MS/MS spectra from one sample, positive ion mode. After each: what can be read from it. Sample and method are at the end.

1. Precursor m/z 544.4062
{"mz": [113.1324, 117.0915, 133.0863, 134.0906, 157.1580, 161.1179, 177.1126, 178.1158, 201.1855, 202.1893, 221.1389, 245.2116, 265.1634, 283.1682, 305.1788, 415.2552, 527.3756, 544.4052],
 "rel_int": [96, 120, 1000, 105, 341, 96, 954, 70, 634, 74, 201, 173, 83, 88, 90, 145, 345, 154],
 "annotation": ["C8H17+", "C6H13O2+", "C6H13O3+", "", "C10H21O+", "C8H17O3+", "C8H17O4+", "", "C12H25O2+", "", "C10H21O5+", "C14H29O3+", "C12H25O6+", "C19H23O2+", "", "C18H39O10+ (loss of C8H19N)", "C26H55O10+ (loss of NH3)", "precursor"]}
Annotation?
Tentatively CCCCCCCCOCCOCCOCCOCCOCCOCCOCCOCCOCCO (C26H54O10, [M+NH4]+). Likely class: Organooxygen compounds. Retention time: 6.6 min.
Structure candidates for C26H54O10 [M+NH4]+, most likely first: CCCCCCCCOCCOCCOCCOCCOCCOCCOCCOCCOCCO 0.51 | CCCCC(CC)COCCOCCOCCOCCOCCOCCOCCOCCOCCO 0.06 | other 0.43

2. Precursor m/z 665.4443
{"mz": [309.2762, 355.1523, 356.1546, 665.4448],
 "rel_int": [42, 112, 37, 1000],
 "annotation": ["C20H37O2+", "C21H23O5+", "", "precursor"]}
Identity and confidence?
Tentative composition C34H65O12+. Another ion of the same compound would help confirm this. Retention time: 7.5 min.

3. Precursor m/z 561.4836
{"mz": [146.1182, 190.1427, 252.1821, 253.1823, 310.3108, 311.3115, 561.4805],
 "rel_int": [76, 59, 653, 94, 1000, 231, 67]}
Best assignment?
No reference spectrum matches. Formula candidates: C31H65N2O6+ 0.12. Retention time: 7.6 min.

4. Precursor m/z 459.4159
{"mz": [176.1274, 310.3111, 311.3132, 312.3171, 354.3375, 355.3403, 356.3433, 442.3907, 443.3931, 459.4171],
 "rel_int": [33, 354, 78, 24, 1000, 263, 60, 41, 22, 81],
 "annotation": ["", "C20H40NO+ (loss of C6H15NO3)", "", "", "C22H44NO2+ (loss of C4H11NO2)", "", "", "C26H52NO4+ (loss of NH3)", "", "precursor"]}
Which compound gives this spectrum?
C26H55N2O4+; most likely C26H54N2O4 as [M+H]+. No structure assigned. Retention time: 7.7 min.
Structure candidates for C26H54N2O4 [M+H]+, most likely first: CCCCCCCCCCCCCCCCCC(=O)N(CCO)CCN(CCO)CCO (in silico) 0.22 | other 0.78

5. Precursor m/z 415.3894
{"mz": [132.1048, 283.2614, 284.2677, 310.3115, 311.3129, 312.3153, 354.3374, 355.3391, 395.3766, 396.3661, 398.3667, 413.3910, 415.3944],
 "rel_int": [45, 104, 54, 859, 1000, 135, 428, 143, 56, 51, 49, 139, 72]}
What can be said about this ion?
Tentative composition C24H51N2O3+. Retention time: 7.7 min.

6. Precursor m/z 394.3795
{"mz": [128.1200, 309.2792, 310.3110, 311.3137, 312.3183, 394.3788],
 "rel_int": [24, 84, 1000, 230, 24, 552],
 "annotation": ["", "", "C20H40NO+ (loss of C4H8N2)", "", "", "precursor"]}
Best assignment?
Tentative composition C24H48N3O+. Another ion of the same compound would help confirm this. Retention time: 8.0 min.

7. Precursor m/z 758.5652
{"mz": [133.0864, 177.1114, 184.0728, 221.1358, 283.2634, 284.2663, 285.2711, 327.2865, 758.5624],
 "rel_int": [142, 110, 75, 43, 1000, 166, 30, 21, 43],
 "annotation": ["C6H13O3+", "C8H17O4+", "", "C10H21O5+", "C18H35O2+", "", "", "", "precursor"]}
Annotation?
[M+NH4]+ of C38H76O13; probably CCCCCCCCCCCCCCCC(=O)OCCOCCOCCOCCOCCOCCOCCOCCOCCOCCOCCO or a near isomer. Likely class: Fatty Acyls. Retention time: 9.7 min.
Structure candidates for C38H76O13 [M+NH4]+, most likely first: CCCCCCCCCCCCCCCC(=O)OCCOCCOCCOCCOCCOCCOCCOCCOCCOCCOCCO 0.70 | other 0.30

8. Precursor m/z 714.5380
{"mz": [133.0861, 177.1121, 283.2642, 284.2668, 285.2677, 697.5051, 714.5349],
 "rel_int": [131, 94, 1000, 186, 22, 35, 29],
 "annotation": ["C6H13O3+", "C8H17O4+", "C18H35O2+", "", "", "", "precursor"]}
What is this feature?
[M+NH4]+ of C36H72O12; probably CCCCCCCCCCCCCCCC(=O)OCCOCCOCCOCCOCCOCCOCCOCCOCCOCCO or a near isomer. Likely class: Fatty Acyls. Retention time: 9.8 min.
Structure candidates for C36H72O12 [M+NH4]+, most likely first: CCCCCCCCCCCCCCCC(=O)OCCOCCOCCOCCOCCOCCOCCOCCOCCOCCO 0.73 | other 0.27

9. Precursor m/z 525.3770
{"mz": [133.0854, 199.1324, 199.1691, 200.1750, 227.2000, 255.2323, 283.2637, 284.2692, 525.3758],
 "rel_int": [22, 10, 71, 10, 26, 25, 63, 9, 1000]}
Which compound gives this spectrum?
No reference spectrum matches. Formula candidates: C30H53O7+ 0.43. Retention time: 10.1 min.

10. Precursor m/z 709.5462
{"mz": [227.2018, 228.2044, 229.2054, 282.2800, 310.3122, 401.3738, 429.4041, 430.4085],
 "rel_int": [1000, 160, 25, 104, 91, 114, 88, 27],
 "annotation": ["C14H27O2+", "", "", "", "", "", "", ""]}
What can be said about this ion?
Tentative composition C38H77O11+. Another ion of the same compound would help confirm this. Retention time: 11.1 min.

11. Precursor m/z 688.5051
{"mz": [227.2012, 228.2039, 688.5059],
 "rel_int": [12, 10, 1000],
 "annotation": ["C14H27O2+", "", "precursor"]}
Best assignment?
Tentative composition C37H70NO10+. Retention time: 11.1 min.

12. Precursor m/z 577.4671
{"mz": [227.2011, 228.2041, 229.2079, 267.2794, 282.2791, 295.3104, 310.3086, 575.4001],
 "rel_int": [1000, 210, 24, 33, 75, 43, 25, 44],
 "annotation": ["C14H27O2+", "", "", "", "", "", "", ""]}
What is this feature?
Tentative composition C32H65O8+. Retention time: 11.3 min.
Structure candidates for C32H64O8 [M+H]+, most likely first: CCCCCCCCCCCC(=O)OCCOCCOCCOCCOCCOCCOCCCCCCCC 0.13 | other 0.87

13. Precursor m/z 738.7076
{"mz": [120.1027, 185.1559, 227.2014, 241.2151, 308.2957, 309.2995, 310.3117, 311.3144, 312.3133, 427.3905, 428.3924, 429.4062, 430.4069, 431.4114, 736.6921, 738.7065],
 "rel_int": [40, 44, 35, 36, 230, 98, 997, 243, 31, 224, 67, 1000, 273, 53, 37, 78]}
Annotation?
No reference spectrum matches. Formula candidates: C50H92NO2+ 0.49. Retention time: 11.4 min.

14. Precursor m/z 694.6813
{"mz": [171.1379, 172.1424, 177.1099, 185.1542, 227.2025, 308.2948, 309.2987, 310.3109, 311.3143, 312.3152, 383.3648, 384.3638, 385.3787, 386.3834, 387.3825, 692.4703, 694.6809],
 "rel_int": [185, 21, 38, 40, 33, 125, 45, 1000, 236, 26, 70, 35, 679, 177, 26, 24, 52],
 "annotation": ["C10H19O2+", "", "", "C11H21O2+", "", "C20H38NO+", "", "C20H40NO+", "", "", "C23H47N2O2+", "", "C23H49N2O2+", "", "", "", "precursor"]}
Which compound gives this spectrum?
C43H88N3O3+; most likely C43H88N3O3 as [M]+. No structure assigned. Retention time: 11.5 min.

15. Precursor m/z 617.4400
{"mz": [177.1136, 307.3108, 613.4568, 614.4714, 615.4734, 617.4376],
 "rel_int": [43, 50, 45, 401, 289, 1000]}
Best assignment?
Tentative composition C32H66KO8+. Another ion of the same compound would help confirm this. Retention time: 11.6 min.

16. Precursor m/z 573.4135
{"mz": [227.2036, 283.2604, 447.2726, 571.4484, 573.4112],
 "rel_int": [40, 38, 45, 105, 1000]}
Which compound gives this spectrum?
Tentative composition C30H62KO7+. Another ion of the same compound would help confirm this. Retention time: 11.7 min.

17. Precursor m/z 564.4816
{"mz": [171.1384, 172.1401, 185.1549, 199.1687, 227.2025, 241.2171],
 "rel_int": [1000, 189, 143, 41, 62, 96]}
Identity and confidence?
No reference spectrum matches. Formula candidates: C31H66NO7+ 0.38; C38H62NO2+ 0.18. Retention time: 11.7 min.

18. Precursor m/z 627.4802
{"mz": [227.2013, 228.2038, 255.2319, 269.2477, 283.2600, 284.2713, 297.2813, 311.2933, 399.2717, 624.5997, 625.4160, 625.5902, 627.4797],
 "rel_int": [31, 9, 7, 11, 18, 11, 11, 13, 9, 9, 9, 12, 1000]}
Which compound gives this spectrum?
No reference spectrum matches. Formula candidates: C36H67O8+ 0.32; C43H63O3+ 0.14; C34H68NaO8+ 0.13. Retention time: 11.9 min.

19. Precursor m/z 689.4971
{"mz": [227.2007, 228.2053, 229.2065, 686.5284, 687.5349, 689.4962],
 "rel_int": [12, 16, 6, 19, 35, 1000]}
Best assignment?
Tentative composition C39H70NaO8+. Another ion of the same compound would help confirm this. Retention time: 12.1 min.

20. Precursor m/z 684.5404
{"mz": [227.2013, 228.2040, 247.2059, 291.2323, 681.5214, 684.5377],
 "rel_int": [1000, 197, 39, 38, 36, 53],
 "annotation": ["C14H27O2+", "", "", "", "", "precursor"]}
What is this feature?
[M+NH4]+ of C39H70O8; a weak lead is CCCCCCCCCCCC(=O)OCCOCCOCCOCCOCCOCCOc1ccc(CCCCCCCCC)cc1 or something close to it. Retention time: 12.1 min.
Structure candidates for C39H70O8 [M+NH4]+, most likely first: CCCCCCCCCCCC(=O)OCCOCCOCCOCCOCCOCCOc1ccc(CCCCCCCCC)cc1 0.59 | other 0.41

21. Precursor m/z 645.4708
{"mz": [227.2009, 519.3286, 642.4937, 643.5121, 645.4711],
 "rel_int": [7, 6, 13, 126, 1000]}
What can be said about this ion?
Tentative composition C37H66NaO7+. Another ion of the same compound would help confirm this. Retention time: 12.2 min.

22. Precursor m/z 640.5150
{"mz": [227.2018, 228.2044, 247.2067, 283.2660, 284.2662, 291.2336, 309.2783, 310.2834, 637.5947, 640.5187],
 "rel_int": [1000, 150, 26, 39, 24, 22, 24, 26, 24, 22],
 "annotation": ["C14H27O2+", "", "", "", "", "", "", "", "", "precursor"]}
What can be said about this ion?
[M+NH4]+ of C37H66O7; a weak lead is CCCCCCCCCCCC(=O)OCCOCCOCCOCCOCCOc1ccc(CCCCCCCCC)cc1 or something close to it. Retention time: 12.2 min.
Structure candidates for C37H66O7 [M+NH4]+, most likely first: CCCCCCCCCCCC(=O)OCCOCCOCCOCCOCCOc1ccc(CCCCCCCCC)cc1 0.60 | other 0.40

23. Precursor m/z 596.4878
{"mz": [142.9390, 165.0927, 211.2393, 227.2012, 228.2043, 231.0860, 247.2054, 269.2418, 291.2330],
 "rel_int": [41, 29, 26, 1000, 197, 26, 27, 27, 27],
 "annotation": ["", "", "", "C14H27O2+", "", "", "", "", ""]}
Annotation?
Tentative composition C35H66NO6+. Retention time: 12.3 min.

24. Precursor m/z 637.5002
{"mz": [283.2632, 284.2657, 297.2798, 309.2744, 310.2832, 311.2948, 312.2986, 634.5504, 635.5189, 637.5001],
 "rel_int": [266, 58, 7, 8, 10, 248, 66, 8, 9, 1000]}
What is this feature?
Likely inorganic or metal-containing ion. A better scan would help confirm this. Retention time: 12.7 min.

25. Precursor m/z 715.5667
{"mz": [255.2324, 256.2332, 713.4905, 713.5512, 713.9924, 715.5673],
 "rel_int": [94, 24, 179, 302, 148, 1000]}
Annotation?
Tentative composition C43H80KO5+. Another ion of the same compound would help confirm this. Retention time: 12.7 min.

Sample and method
Study organism: Homo sapiens
Instrument: maXis
Material: child mattress dust
Health: no asthma
Study: Mattress Dust
